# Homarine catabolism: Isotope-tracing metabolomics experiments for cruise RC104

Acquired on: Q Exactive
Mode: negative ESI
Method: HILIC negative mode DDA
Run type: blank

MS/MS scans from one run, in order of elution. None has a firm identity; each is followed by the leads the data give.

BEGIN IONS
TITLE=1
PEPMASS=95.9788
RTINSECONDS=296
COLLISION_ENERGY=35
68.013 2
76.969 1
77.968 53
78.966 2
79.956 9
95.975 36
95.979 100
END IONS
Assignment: Likely inorganic or metal-containing ion.

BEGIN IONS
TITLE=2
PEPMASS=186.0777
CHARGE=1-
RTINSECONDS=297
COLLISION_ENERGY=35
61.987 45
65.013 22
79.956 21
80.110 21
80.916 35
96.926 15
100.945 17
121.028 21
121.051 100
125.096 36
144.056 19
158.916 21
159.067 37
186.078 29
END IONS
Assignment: Ion formula probably C9H8N5-. The call may need more than this one scan.

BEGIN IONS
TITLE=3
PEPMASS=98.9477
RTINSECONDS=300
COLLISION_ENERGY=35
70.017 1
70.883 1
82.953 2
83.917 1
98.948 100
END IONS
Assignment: Likely inorganic or metal-containing ion.

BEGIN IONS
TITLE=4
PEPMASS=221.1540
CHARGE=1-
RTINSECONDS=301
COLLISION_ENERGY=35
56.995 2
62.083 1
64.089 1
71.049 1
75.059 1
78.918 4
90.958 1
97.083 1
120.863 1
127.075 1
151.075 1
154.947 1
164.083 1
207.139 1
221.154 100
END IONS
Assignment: Ion formula C14H21O2-; adduct and structure open. May be an in-source fragment.

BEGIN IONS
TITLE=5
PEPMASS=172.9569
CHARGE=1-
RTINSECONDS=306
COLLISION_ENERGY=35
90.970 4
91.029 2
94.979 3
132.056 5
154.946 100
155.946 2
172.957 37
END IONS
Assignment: Neutral losses: H2O to 154.946. Ranked ion formulas (unconfirmed): C7H3Cl2O- (score 0.34, explains 32%). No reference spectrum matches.

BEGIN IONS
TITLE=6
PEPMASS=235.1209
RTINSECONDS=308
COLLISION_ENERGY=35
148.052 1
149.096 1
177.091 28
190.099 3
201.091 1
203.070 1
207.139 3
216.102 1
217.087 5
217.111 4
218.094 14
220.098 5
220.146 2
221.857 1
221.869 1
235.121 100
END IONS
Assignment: Neutral losses: NH3 to 218.094, H2O to 217.111. No formula scored well. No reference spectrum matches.

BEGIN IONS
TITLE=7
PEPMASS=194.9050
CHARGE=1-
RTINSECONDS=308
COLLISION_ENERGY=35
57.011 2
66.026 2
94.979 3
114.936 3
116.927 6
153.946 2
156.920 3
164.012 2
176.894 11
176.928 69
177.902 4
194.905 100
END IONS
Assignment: Likely inorganic or metal-containing ion.

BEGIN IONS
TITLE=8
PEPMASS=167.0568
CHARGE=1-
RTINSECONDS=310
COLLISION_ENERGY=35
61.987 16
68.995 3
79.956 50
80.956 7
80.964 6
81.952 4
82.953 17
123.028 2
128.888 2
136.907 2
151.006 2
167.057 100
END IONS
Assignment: Likely inorganic or metal-containing ion.

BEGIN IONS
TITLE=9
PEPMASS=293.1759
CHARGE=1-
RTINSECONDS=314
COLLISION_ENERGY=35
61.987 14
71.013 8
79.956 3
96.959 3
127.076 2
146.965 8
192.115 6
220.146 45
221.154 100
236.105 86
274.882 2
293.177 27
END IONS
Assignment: Ion formula C17H25O4-; adduct and structure open. This scan alone may not settle the call.
Peak formulas, by exact mass: 220.146 C14H20O2-• | 236.105 C13H16O4-• | 293.177 C17H25O4- precursor

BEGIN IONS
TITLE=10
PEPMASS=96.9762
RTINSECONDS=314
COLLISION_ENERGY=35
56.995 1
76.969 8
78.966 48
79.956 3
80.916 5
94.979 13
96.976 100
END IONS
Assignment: Likely inorganic or metal-containing ion. The spectrum may be mixed.

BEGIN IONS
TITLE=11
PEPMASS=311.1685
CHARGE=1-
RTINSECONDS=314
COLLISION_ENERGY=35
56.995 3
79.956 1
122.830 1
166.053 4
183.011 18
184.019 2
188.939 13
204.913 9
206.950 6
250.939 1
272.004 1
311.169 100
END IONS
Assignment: C17H27O3S-; most likely C17H28O3S as [M-H]-. No structure assigned.

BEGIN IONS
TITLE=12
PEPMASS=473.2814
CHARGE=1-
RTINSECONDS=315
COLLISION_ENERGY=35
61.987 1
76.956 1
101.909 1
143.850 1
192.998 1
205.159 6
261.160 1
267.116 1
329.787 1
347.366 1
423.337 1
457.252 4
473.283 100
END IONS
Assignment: Ion formula probably C28H42O4P-. This scan alone may not settle the call.
Peak formulas, by exact mass: 205.159 C14H21O- | 267.116 C14H20O3P- | 457.252 C27H38O4P- loss of CH4 | 473.283 C28H42O4P- precursor

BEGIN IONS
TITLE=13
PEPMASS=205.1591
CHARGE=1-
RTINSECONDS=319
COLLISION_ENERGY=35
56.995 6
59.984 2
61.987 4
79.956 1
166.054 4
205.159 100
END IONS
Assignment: Ion formula probably C14H21O-.

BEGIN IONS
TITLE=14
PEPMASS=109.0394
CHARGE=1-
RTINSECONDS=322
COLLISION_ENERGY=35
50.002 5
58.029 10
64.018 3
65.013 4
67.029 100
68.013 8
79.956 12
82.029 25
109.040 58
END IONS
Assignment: Neutral losses: HCN to 82.029, C2H2O to 67.029. No formula scored well. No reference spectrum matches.

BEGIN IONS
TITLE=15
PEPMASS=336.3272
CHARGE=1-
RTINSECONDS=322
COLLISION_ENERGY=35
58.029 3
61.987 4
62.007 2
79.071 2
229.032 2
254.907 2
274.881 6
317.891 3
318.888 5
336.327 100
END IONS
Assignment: Ion formula probably C22H42NO-. This scan alone may not settle the call.

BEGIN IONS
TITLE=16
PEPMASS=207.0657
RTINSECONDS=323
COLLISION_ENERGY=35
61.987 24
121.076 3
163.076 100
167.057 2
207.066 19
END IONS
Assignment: Ion formula probably C11H11O4-.
